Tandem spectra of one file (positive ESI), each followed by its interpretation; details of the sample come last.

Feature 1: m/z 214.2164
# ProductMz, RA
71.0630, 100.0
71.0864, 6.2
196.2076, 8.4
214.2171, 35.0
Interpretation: Tentative composition C13H28NO+. Much of the strong signal is not assigned to this ion. RT = 626 s

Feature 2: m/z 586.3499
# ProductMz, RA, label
60.0819, 2.0, 
86.0972, 9.0, C5H12N+
125.0004, 3.1, 
184.0734, 100.0, 
442.5105, 2.2, 
586.3508, 48.5, C30H53NO8P+ precursor
Interpretation: Likely the lipid PC 22:4 (C30H52NO8P, [M+H]+). Confidence 0.86. RT = 627 s

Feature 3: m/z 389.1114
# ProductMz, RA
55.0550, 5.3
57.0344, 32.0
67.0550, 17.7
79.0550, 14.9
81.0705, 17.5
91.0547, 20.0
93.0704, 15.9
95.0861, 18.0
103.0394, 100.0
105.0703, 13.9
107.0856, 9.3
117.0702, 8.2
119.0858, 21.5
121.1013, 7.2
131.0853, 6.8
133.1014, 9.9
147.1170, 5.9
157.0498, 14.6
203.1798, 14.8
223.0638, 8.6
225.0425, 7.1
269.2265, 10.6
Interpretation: Low-mass fragments fit 147.1170 C11H15+, 133.1014 C10H13+, 121.1013 C9H13+, 119.0858 C9H11+, 117.0702 C9H9+, 107.0856 C8H11+, 105.0703 C8H9+, 103.0394 C4H7O3+, 95.0861 C7H11+, 93.0704 C7H9+, 91.0547 C7H7+, 81.0705 C6H9+, 79.0550 C6H7+, 67.0550 C5H7+, 57.0344 C3H5O+, 55.0550 C4H7+. Ranked ion formulas (unconfirmed): C13H25O11S+ (score 0.35, explains 84%). RT = 629 s

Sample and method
Source: Mus musculus
MS platform: Q Exactive
Preparation in this study: Mouse whole brain chloroform lipid extract diluted 3x; reverse phase LC, Q Exactive, positive electrospray, MS/MS with inclusion list at several collision energies.
Study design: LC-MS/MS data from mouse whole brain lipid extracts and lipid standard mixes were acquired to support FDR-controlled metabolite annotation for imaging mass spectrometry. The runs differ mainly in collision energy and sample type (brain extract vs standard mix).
Extract: chloroform lipid extract, 3x diluted
Method: reverse phase LC, Q Exactive, positive mode
Material: whole brain
Genotype: wild type
Study: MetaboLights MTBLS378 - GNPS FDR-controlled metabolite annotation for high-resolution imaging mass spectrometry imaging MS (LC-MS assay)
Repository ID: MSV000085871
